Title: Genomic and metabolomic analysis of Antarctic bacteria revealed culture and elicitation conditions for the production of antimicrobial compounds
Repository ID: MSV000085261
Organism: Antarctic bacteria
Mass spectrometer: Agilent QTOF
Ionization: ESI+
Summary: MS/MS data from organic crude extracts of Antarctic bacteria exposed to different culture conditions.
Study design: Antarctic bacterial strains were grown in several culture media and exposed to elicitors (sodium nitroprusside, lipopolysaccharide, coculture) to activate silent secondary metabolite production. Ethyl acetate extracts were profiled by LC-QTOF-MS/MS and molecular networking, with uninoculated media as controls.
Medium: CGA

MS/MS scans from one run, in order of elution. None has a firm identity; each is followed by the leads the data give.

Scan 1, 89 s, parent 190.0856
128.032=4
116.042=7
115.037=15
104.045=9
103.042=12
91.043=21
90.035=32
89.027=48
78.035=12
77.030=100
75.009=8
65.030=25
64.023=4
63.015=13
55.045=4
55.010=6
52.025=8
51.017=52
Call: Ion formula C11H12NO2+; adduct and structure open. This scan alone may not settle the call. Much of the strong signal is not assigned to this ion.

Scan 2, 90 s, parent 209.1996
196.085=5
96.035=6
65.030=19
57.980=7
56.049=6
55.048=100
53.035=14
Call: Tentative composition C13H25N2+. This scan alone may not settle the call. Much of the strong signal is not assigned to this ion.

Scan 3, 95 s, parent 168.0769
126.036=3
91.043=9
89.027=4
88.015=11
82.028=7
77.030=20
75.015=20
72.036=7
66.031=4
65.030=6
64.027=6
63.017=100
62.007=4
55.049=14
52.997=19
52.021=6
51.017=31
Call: Tentative composition C7H10N3O2+. This scan alone may not settle the call. Much of the strong signal is not assigned to this ion.

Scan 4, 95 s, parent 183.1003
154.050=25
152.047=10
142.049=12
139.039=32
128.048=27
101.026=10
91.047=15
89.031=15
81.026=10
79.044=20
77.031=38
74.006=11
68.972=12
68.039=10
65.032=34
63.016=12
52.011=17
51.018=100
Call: Ion formula C10H15O3+; adduct and structure open. This scan alone may not settle the call. Much of the strong signal is not assigned to this ion.

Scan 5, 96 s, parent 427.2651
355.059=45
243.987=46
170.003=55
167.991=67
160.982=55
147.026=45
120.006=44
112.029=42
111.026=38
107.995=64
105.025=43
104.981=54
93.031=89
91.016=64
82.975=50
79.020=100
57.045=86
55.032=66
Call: By mass alone: 57.045 C2H5N2+.

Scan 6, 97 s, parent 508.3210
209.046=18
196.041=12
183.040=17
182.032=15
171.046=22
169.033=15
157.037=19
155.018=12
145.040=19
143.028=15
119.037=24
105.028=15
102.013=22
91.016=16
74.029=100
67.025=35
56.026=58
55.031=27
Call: Unassigned.

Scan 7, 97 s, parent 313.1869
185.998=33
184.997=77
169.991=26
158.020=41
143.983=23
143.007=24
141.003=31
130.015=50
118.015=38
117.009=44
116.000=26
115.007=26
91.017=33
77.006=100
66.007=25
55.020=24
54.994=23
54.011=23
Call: Tentative composition C19H25N2O2+. This scan alone may not settle the call. Much of the strong signal is not assigned to this ion.

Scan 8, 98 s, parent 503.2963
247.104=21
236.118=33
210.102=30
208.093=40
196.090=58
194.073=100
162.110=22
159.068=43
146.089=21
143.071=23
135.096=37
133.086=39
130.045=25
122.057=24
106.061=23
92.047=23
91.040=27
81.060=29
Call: Tentative composition C29H43O7+. Another ion of the same compound would help confirm this. Much of the strong signal is not assigned to this ion.

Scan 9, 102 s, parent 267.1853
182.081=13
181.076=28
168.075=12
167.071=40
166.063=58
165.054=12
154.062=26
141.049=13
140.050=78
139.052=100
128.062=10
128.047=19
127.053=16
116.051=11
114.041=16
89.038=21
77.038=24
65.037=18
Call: Probably not a sample metabolite as such: calcium adduct ion, CaC14H29NO+. Estimated probability 0.55.

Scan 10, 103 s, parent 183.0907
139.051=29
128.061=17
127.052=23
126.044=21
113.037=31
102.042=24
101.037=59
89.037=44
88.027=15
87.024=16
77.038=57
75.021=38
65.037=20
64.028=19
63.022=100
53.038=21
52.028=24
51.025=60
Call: Ion formula C12H11N2+; adduct and structure open. This scan alone may not settle the call. Much of the strong signal is not assigned to this ion.

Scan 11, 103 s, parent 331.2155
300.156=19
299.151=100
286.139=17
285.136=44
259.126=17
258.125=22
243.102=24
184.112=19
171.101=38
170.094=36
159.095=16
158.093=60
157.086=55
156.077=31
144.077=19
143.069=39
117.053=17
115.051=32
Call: Tentative composition C23H27N2+. This scan alone may not settle the call. Much of the strong signal is not assigned to this ion.

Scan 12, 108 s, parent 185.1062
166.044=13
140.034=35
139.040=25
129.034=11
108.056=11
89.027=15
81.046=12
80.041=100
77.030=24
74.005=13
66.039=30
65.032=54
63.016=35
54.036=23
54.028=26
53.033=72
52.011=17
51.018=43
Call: Ion formula C12H13N2+; adduct and structure open. This scan alone may not settle the call. Much of the strong signal is not assigned to this ion.

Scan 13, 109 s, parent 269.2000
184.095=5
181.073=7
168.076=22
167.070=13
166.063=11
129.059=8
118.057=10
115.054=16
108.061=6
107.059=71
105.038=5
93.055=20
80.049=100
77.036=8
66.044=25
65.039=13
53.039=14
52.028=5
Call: C18H25N2+; most likely C18H24N2 as [M+H]+. No structure assigned. This scan alone may not settle the call. Estimated probability 0.93.
Ranked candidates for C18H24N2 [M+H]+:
  6PPD, CC(C)CC(C)Nc1ccc(Nc2ccccc2)cc1: 0.22
  4-N-hexan-2-yl-1-N-phenylbenzene-1,4-diamine, CCCCC(C)Nc1ccc(Nc2ccccc2)cc1: 0.11
  none of these: 0.67
Fragment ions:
  115.054: C9H7+ loss of C9H18N2
  107.059: C6H7N2+ loss of C12H18
  80.049: C5H6N+ loss of C13H19N
  65.039: C5H5+
  53.039: C4H5+

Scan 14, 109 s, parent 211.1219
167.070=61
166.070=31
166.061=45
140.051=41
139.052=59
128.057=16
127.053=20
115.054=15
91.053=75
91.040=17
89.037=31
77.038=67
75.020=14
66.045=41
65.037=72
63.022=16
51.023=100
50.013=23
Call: C14H15N2+; most likely C14H14N2 as [M+H]+. No structure assigned. Estimated probability 0.88.
Ranked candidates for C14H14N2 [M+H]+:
  N,N-diphenylaziridin-1-amine, c1ccc(N(c2ccccc2)N2CC2)cc1: 0.07
  2-ethenyl-1,1-diphenylhydrazine, C=CNN(c1ccccc1)c1ccccc1: 0.05
  none of these: 0.88
Fragment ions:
  127.053: C10H7+ loss of C4H8N2
  115.054: C9H7+ loss of C5H8N2
  91.053: C7H7+ loss of C7H8N2
  77.038: C6H5+ loss of C8H10N2
  65.037: C5H5+ loss of C9H10N2
  63.022: C5H3+ loss of C9H12N2
  51.023: C4H3+ loss of C10H12N2

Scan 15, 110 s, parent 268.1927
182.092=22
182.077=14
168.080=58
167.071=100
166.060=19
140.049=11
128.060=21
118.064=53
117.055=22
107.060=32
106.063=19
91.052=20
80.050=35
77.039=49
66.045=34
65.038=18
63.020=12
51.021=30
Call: By mass alone: 80.050 C5H6N+, 77.039 C6H5+.

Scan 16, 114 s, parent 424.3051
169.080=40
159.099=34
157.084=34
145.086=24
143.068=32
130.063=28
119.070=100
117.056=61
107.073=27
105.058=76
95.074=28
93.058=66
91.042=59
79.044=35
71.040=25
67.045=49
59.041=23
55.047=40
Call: Tentative composition C24H42NO5+. Estimated probability 0.68.
Fragment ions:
  157.084: C8H13O3+
  145.086: C7H13O3+
  143.068: C7H11O3+
  119.070: C5H11O3+

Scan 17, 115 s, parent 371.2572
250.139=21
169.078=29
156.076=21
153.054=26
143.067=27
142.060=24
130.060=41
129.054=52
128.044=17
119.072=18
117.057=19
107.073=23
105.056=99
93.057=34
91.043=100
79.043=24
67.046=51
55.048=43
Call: Ion formula C24H35O3+; adduct and structure open. This scan alone may not settle the call. Much of the strong signal is not assigned to this ion.

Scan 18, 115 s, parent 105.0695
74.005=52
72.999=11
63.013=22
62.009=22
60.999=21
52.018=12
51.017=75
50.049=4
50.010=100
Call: Ion formula C8H9+; adduct and structure open. Much of the strong signal is not assigned to this ion.

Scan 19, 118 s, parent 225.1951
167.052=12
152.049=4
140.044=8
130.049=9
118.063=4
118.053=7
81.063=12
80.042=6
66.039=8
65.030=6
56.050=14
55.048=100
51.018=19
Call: Tentative composition C13H25N2O+. This scan alone may not settle the call. Much of the strong signal is not assigned to this ion.

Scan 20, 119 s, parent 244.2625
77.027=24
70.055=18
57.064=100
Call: Tentative composition C15H34NO+. Much of the strong signal is not assigned to this ion.

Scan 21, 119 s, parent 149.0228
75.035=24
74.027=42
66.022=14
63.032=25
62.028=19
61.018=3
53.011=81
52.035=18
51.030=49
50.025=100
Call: Tentative composition C8H5O3+. Much of the strong signal is not assigned to this ion.

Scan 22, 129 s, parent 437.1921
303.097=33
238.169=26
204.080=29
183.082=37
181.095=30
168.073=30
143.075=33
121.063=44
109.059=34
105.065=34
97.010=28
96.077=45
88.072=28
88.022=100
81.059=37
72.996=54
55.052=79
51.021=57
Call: Tentative composition C24H30NaO6+. This scan alone may not settle the call. Much of the strong signal is not assigned to this ion.

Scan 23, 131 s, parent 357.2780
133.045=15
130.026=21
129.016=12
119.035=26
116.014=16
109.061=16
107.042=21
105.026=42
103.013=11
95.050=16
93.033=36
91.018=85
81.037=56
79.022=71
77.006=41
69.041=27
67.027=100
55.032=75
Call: Unassigned.

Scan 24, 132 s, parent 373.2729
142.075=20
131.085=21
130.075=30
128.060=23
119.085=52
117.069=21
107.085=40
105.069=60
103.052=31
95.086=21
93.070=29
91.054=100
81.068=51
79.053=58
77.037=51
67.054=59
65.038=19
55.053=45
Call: C24H37O3+; most likely C24H36O3 as [M+H]+. No structure assigned. Estimated probability 0.75.
Fragment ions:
  131.085: C10H11+
  119.085: C9H11+
  117.069: C9H9+
  107.085: C8H11+
  105.069: C8H9+
  95.086: C7H11+
  93.070: C7H9+
  91.054: C7H7+
  81.068: C6H9+
  79.053: C6H7+
  67.054: C5H7+
  65.038: C5H5+
  55.053: C4H7+

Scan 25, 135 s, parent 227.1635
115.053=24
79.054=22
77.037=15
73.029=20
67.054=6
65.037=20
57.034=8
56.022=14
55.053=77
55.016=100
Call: C13H23O3+; most likely C13H22O3 as [M+H]+. No structure assigned. Estimated probability 0.89.
Ranked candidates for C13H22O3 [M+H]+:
  8-ethenoxyoctyl prop-2-enoate, C=COCCCCCCCCOC(=O)C=C: 0.12
  none of these: 0.88
Fragment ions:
  115.053: C9H7+ loss of C4H16O3
  79.054: C6H7+ loss of C7H16O3
  77.037: C6H5+ loss of C7H18O3
  73.029: C3H5O2+ loss of C10H18O
  67.054: C5H7+ loss of C8H16O3
  65.037: C5H5+ loss of C8H18O3
  57.034: C3H5O+ loss of C10H18O2
  55.053: C4H7+ loss of C9H16O3
  55.016: C3H3O+ loss of C10H20O2
